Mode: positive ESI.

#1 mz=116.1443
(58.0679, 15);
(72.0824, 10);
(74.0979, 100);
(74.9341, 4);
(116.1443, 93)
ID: C7H18N+; most likely C7H17N as [M+H]+. No structure assigned. Likely class: Organonitrogen compounds. Elutes at 5.2 min.
Peak formulas, by exact mass: 116.1443 C7H18N+ precursor | 74.0979 C4H12N+ (C3H6 lost) | 72.0824 C4H10N+ (C3H8 lost)
Chance of each structure: 20% CCCN(CC)CC as [M+H]+ | 4% ethyl-dimethyl-propylazanium, CCC[N+](C)(C)CC as [M]+ | 4% methanidyl(dipropyl)azanium, [CH2-][NH+](CCC)CCC as [M+H]+ | 72% something else

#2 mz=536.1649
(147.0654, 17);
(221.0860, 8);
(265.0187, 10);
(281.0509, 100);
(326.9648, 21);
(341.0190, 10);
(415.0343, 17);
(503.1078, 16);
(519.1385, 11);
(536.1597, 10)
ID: Likely siloxane background ion. Elutes at 5.2 min.

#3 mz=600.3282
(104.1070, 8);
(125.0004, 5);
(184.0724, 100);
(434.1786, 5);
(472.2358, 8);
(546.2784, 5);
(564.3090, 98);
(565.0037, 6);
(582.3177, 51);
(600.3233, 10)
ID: Probably PC 22:5;O, C30H50NO9P, as [M+H]+. Elutes at 5.1 min.
Peak formulas, by exact mass: 582.3177 C30H49NO8P+ (H2O lost) | 564.3090 C30H47NO7P+ (2 H2O lost) | 125.0004 C2H6O4P+ | 104.1070 C5H14NO+

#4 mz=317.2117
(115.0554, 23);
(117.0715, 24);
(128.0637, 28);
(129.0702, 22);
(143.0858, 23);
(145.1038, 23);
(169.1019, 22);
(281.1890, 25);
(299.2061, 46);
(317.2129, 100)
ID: C20H29O3+; most likely C20H28O3 as [M+H]+. No structure assigned. Elutes at 5.2 min.

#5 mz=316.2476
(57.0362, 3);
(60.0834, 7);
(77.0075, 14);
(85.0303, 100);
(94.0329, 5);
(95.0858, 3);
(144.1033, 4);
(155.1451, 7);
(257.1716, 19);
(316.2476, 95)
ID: The ion is C17H34NO4+. This scan alone may not settle the call. Some main peaks are unassigned, so the spectrum may be mixed. Elutes at 5.2 min.

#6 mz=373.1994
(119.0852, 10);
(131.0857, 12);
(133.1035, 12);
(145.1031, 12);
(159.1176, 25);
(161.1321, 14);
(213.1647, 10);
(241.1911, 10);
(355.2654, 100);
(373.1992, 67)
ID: C20H30NaO5+; most likely C20H30O5 as [M+Na]+. No structure assigned. Elutes at 5.3 min.

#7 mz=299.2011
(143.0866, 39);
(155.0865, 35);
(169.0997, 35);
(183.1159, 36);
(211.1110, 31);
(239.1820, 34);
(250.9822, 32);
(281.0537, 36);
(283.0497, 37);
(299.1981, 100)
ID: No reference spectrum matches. Formula: undetermined. Precursor loses C2H4O2 to 239.1820. Low-mass fragments fit 155.0865 C12H11+, 143.0866 C11H11+. Elutes at 5.0 min.

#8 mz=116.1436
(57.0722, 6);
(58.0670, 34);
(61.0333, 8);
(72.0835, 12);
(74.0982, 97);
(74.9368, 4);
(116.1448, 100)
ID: Tentative composition C7H18N+. Some main peaks are unassigned, so the spectrum may be mixed. Elutes at 4.7 min.

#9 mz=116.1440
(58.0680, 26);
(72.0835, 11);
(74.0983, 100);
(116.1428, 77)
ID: Tentative composition C7H18N+. Some main peaks are unassigned, so the spectrum may be mixed. Elutes at 5.3 min.

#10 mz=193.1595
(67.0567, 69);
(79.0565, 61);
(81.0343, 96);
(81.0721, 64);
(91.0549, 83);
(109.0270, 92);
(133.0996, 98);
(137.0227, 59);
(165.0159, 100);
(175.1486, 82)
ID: Tentative composition C13H21O+. Another ion of the same compound would help confirm this. Some main peaks are unassigned, so the spectrum may be mixed. Elutes at 5.1 min.

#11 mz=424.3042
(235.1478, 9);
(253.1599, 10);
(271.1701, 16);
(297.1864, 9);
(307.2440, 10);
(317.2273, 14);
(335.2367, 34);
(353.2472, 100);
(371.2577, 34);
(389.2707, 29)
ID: [M+NH4]+ of C24H38O5; best candidate, uncertain: 7-Ketodeoxycholic acid, CC(CCC(=O)O)C1CCC2C3C(=O)CC4CC(O)CCC4(C)C3CC(O)C12C. Likely class: Steroids and steroid derivatives. Elutes at 5.3 min.
Peak formulas, by exact mass: 389.2707 C24H37O4+ (H2O + NH3 lost) | 371.2577 C24H35O3+ (2 H2O + NH3 lost) | 353.2472 C24H33O2+ (H9NO3 lost) | 335.2367 C24H31O+ (H11NO4 lost) | 307.2440 C23H31+
Chance of each structure for C24H38O5 [M+NH4]+: 65% 7-Ketodeoxycholic acid, CC(CCC(=O)O)C1CCC2C3C(=O)CC4CC(O)CCC4(C)C3CC(O)C12C | 35% something else

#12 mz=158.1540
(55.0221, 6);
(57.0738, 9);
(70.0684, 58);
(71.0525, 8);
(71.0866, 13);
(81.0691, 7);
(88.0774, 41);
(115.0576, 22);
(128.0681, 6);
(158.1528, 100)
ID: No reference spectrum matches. Formula: undetermined. Low-mass fragments fit 88.0774 C4H10NO+, 71.0866 C5H11+. Elutes at 4.8 min.

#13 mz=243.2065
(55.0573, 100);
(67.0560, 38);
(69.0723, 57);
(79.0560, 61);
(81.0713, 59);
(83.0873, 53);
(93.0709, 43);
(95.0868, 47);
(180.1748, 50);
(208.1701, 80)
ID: Tentative composition C13H27N2O2+. This scan alone may not settle the call. Elutes at 5.0 min.
Peak formulas, by exact mass: 208.1701 C13H22NO+ (H2O + NH3 lost) | 180.1748 C12H22N+ (CH5NO2 lost) | 95.0868 C7H11+ | 93.0709 C7H9+ | 81.0713 C6H9+
Chance of each structure for C13H23NO2 [M+NH4]+: 26% 12-cyanododecanoic acid, N#CCCCCCCCCCCCC(=O)O | 74% something else

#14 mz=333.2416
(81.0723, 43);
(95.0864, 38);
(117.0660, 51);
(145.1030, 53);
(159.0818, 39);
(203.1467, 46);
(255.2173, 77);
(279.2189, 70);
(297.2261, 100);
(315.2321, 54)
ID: The ion is C21H33O3+. Some main peaks are unassigned, so the spectrum may be mixed. Elutes at 5.2 min.

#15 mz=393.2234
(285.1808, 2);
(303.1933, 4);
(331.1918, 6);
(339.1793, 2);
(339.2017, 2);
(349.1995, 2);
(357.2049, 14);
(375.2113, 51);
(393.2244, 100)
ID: The ion is C20H34NaO6+. This scan alone may not settle the call. Elutes at 5.1 min.

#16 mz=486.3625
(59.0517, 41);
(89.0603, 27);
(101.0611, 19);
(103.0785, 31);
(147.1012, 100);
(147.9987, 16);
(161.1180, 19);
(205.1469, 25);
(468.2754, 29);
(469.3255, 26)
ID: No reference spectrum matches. Formula: undetermined. Low-mass fragments fit 101.0611 C5H9O2+, 89.0603 C4H9O2+. Possible markers: 89.0603 (polyethylene glycol unit). Elutes at 4.8 min.

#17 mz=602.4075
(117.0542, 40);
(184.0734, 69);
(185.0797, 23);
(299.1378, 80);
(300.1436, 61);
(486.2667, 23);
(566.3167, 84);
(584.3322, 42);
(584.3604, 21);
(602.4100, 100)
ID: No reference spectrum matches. Formula: undetermined. Low-mass fragments fit 117.0542 C5H9O3+. Elutes at 5.1 min.

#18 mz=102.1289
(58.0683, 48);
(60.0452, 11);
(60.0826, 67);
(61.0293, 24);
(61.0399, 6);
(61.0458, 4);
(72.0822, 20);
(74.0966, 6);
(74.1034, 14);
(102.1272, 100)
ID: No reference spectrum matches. Formula: undetermined. Precursor loses C3H6 to 60.0826. Low-mass fragments fit 74.0966 C4H12N+, 72.0822 C4H10N+. Elutes at 5.1 min.

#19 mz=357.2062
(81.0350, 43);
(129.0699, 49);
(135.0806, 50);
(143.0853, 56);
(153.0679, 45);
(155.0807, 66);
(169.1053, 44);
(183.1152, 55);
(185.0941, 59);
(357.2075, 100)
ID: The ion is C20H30NaO4+. Another ion of the same compound would help confirm this. Elutes at 5.1 min.
Peak formulas, by exact mass: 357.2075 C20H30NaO4+ precursor | 185.0941 C11H14NaO+ | 143.0853 C11H11+ | 135.0806 C9H11O+ | 129.0699 C10H9+ | 81.0350 C5H5O+

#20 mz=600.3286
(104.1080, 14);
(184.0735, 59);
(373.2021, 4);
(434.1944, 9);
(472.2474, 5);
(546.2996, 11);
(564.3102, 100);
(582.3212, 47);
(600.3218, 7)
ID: Probably PC 22:5;O, C30H50NO9P, as [M+H]+. Elutes at 5.2 min.
Peak formulas, by exact mass: 582.3212 C30H49NO8P+ (H2O lost) | 564.3102 C30H47NO7P+ (2 H2O lost) | 546.2996 C30H45NO6P+ (3 H2O lost) | 472.2474 C23H39NO7P+ | 434.1944 C19H33NO8P+ | 184.0735 C5H15NO4P+ | 104.1080 C5H14NO+

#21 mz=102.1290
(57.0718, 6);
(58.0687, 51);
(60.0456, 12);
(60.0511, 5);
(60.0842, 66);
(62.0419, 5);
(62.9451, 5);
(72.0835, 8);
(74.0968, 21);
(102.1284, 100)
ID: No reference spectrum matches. Formula: undetermined. Low-mass fragments fit 74.0968 C4H12N+. Elutes at 5.2 min.

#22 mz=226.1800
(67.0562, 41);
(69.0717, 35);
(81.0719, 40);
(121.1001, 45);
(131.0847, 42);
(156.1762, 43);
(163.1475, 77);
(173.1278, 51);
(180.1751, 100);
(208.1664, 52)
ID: The ion is C13H24NO2+. Elutes at 4.8 min.

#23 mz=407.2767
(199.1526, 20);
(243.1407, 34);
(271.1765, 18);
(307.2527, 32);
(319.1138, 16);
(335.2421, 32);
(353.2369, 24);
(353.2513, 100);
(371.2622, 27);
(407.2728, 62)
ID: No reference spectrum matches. Formula: undetermined. Elutes at 5.1 min.

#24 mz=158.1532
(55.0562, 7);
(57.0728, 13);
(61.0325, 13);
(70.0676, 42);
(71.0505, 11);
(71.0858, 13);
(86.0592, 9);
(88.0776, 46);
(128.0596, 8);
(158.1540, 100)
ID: The ion is C9H20NO+. This scan alone may not settle the call. Elutes at 4.8 min.

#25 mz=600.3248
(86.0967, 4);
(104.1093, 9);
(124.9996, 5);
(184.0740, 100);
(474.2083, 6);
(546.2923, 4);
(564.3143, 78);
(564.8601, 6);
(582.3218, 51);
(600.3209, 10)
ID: Probably LPC 22:6;O2, C30H50NO9P, as [M+H]+. Elutes at 4.9 min.
Peak formulas, by exact mass: 582.3218 C30H49NO8P+ (H2O lost) | 564.3143 C30H47NO7P+ (2 H2O lost) | 184.0740 C5H15NO4P+ | 124.9996 C2H6O4P+

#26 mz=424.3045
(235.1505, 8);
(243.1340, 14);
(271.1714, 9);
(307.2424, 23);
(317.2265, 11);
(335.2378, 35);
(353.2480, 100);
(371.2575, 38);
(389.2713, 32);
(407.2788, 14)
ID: [M+NH4]+ of C24H38O5; best candidate, uncertain: 7-Ketodeoxycholic acid, CC(CCC(=O)O)C1CCC2C3C(=O)CC4CC(O)CCC4(C)C3CC(O)C12C. Likely class: Steroids and steroid derivatives. Elutes at 5.2 min.
Peak formulas, by exact mass: 407.2788 C24H39O5+ (NH3 lost) | 389.2713 C24H37O4+ (H2O + NH3 lost) | 371.2575 C24H35O3+ (2 H2O + NH3 lost) | 353.2480 C24H33O2+ (H9NO3 lost) | 335.2378 C24H31O+ (H11NO4 lost) | 307.2424 C23H31+
Chance of each structure for C24H38O5 [M+NH4]+: 64% 7-Ketodeoxycholic acid, CC(CCC(=O)O)C1CCC2C3C(=O)CC4CC(O)CCC4(C)C3CC(O)C12C | 36% something else

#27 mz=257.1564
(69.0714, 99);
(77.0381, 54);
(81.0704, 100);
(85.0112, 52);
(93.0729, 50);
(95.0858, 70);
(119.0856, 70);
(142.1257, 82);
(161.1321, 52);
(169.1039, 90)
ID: Tentative composition C14H25O2S+. Elutes at 5.3 min.
Peak formulas, by exact mass: 169.1039 C10H17S+ (C4H8O2 lost) | 161.1321 C12H17+ (C2H8O2S lost) | 119.0856 C9H11+ | 95.0858 C7H11+ | 85.0112 C4H5S+ | 81.0704 C6H9+ | 77.0381 C6H5+ | 69.0714 C5H9+

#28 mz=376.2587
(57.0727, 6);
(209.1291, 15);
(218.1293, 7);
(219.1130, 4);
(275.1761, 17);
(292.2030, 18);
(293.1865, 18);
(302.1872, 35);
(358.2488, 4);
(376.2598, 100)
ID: [M+H]+ of C21H33N3O3; best candidate, uncertain: CC(C)(C)C(=O)Nc1cc(NC(=O)C(C)(C)C)cc(NC(=O)C(C)(C)C)c1. Likely class: Benzene and substituted derivatives. Elutes at 5.4 min.
Peak formulas, by exact mass: 376.2598 C21H34N3O3+ precursor | 358.2488 C21H32N3O2+ (H2O lost) | 302.1872 C17H24N3O2+ (C4H10O lost) | 293.1865 C16H25N2O3+ (C5H9N lost) | 292.2030 C16H26N3O2+ (C5H8O lost) | 275.1761 C16H23N2O2+ | 219.1130 C12H15N2O2+ | 218.1293 C12H16N3O+ | 209.1291 C11H17N2O2+
Chance of each structure for C21H33N3O3 [M+H]+: 69% CC(C)(C)C(=O)Nc1cc(NC(=O)C(C)(C)C)cc(NC(=O)C(C)(C)C)c1 | 31% something else

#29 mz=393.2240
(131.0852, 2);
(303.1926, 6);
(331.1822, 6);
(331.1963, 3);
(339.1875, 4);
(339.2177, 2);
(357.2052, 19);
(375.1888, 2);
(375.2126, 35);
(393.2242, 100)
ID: [M+Na]+ of C20H34O6; best candidate, uncertain: TXB2, CCCCCC(O)C=CC1OC(O)CC(O)C1CC=CCCCC(=O)O. Likely class: Fatty Acyls. Elutes at 4.8 min.
Peak formulas, by exact mass: 393.2242 C20H34NaO6+ precursor | 375.2126 C20H32NaO5+ (H2O lost) | 303.1926 C17H28NaO3+ (C3H6O3 lost) | 131.0852 C10H11+
Chance of each structure for C20H34O6 [M+Na]+: 51% TXB2, CCCCCC(O)C=CC1OC(O)CC(O)C1CC=CCCCC(=O)O | 8% 6-keto-PGF1a, CCCCCC(O)C=CC1C(O)CC(O)C1CC(=O)CCCCC(=O)O | 41% something else

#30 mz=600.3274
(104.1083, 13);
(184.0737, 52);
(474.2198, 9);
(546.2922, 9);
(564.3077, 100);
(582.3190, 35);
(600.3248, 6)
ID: Probably PC 22:5;O, C30H50NO9P, as [M+H]+. Elutes at 5.0 min.
Peak formulas, by exact mass: 582.3190 C30H49NO8P+ (H2O lost) | 564.3077 C30H47NO7P+ (2 H2O lost) | 184.0737 C5H15NO4P+ | 104.1083 C5H14NO+

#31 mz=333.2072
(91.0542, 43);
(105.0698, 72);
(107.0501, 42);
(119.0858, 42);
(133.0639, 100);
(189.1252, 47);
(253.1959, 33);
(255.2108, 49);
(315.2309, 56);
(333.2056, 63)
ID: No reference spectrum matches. Formula: undetermined. Low-mass fragments fit 119.0858 C9H11+. Elutes at 5.3 min.

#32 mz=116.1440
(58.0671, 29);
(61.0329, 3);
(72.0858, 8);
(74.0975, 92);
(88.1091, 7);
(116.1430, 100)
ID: C7H18N+; most likely C7H17N as [M+H]+. No structure assigned. Likely class: Organonitrogen compounds. Elutes at 4.8 min.
Peak formulas, by exact mass: 116.1430 C7H18N+ precursor | 74.0975 C4H12N+ (C3H6 lost)
Chance of each structure: 20% CCCN(CC)CC as [M+H]+ | 4% ethyl-dimethyl-propylazanium, CCC[N+](C)(C)CC as [M]+ | 4% methanidyl(dipropyl)azanium, [CH2-][NH+](CCC)CCC as [M+H]+ | 72% something else

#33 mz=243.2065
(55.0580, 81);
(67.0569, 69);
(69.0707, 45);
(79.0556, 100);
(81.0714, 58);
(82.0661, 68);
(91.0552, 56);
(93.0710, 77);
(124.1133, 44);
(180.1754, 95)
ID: Tentative composition C13H27N2O2+. This scan alone may not settle the call. Elutes at 5.1 min.
Peak formulas, by exact mass: 180.1754 C12H22N+ (CH5NO2 lost) | 124.1133 C8H14N+ | 93.0710 C7H9+ | 91.0552 C7H7+ | 82.0661 C5H8N+ | 81.0714 C6H9+ | 79.0556 C6H7+ | 69.0707 C5H9+
Chance of each structure for C13H23NO2 [M+NH4]+: 26% 12-cyanododecanoic acid, N#CCCCCCCCCCCCC(=O)O | 74% something else

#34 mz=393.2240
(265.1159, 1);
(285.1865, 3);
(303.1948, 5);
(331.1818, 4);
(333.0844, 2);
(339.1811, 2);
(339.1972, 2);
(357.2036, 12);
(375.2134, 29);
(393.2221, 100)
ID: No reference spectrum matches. Tentative formulas, best first: C20H34NaO6+ 0.41. Precursor loses H2O to 375.2134, 2 H2O to 357.2036. Elutes at 4.8 min.

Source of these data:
Sample origin: Homo sapiens
Acquired on: Q-Tof Premier
Study design: Serum metabolomics of human samples analysed by LC-MS on a Q-Tof Premier.
Method: Q-Tof Premier
Material: serum
Study: serum metabolomics
